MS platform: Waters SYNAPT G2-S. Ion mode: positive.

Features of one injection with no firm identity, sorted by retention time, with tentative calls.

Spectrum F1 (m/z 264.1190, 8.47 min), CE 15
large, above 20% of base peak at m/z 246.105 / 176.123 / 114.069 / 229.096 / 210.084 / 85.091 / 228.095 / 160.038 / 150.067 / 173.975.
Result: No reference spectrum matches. No confident formula.

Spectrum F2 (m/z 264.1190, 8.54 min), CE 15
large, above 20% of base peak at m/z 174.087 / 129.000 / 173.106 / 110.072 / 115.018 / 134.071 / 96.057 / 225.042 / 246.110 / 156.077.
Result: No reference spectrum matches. No confident formula. Losses from the precursor: H2O to 246.110. Fragments with one fitting formula: 173.106 C11H13N2+.

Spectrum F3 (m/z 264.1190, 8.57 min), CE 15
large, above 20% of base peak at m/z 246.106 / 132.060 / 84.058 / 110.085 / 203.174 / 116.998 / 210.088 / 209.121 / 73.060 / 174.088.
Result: Best ion formula, uncertain: C9H18N3O6+. This spectrum alone may not be enough to confirm it. Much of the strong signal is not assigned to this ion.

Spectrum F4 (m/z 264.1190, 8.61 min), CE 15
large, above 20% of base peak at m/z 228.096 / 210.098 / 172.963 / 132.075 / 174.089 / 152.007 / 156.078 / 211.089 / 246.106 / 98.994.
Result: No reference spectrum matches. No confident formula.

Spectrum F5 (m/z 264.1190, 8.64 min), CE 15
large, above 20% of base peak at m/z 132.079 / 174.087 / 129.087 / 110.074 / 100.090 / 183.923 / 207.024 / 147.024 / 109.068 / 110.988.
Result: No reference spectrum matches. No confident formula. Losses from the precursor: C5H8O4 to 132.079.

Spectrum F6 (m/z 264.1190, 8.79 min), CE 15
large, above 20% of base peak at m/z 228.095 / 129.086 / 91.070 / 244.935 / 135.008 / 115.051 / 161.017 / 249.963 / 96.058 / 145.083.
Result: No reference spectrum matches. No confident formula.

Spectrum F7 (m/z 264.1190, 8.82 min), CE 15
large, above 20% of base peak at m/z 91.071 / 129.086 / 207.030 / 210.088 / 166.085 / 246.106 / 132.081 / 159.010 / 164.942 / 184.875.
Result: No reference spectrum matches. No confident formula. Losses from the precursor: 3 H2O to 210.088.

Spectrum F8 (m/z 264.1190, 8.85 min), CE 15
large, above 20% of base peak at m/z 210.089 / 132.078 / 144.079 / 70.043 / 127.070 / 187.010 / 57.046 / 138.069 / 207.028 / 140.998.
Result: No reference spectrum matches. No confident formula. Losses from the precursor: 3 H2O to 210.089, C5H8O4 to 132.078.

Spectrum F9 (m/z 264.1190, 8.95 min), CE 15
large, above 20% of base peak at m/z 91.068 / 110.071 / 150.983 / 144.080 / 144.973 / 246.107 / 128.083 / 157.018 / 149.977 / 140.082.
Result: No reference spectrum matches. No confident formula.

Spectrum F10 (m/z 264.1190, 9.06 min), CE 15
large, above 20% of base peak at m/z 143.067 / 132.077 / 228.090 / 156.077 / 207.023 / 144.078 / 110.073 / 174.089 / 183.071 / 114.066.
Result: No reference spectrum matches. No confident formula.

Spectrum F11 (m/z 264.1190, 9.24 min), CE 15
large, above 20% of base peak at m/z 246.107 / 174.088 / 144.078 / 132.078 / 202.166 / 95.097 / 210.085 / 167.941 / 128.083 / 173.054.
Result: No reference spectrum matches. No confident formula. Losses from the precursor: C5H8O4 to 132.078. Fragments with one fitting formula: 173.054 C6H9N2O4+.

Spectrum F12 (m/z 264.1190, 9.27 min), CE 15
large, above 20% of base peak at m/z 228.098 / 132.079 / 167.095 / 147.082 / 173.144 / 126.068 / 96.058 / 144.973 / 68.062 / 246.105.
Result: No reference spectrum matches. No confident formula. Losses from the precursor: 2 H2O to 228.098, C5H8O4 to 132.079.

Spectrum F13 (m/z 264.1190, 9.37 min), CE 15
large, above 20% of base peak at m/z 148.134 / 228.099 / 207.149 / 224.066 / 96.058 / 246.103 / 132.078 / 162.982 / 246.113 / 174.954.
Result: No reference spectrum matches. No confident formula. Losses from the precursor: 2 H2O to 228.099, C5H8O4 to 132.078.

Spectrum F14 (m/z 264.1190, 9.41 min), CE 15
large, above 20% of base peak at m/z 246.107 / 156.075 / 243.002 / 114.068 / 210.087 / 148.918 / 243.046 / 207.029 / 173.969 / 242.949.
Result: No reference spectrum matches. No confident formula.

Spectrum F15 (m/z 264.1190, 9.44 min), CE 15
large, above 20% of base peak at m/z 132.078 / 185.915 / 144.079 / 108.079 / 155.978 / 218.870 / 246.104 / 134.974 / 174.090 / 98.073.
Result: Best ion formula, uncertain: C12H19NNaO4+. Much of the strong signal is not assigned to this ion.
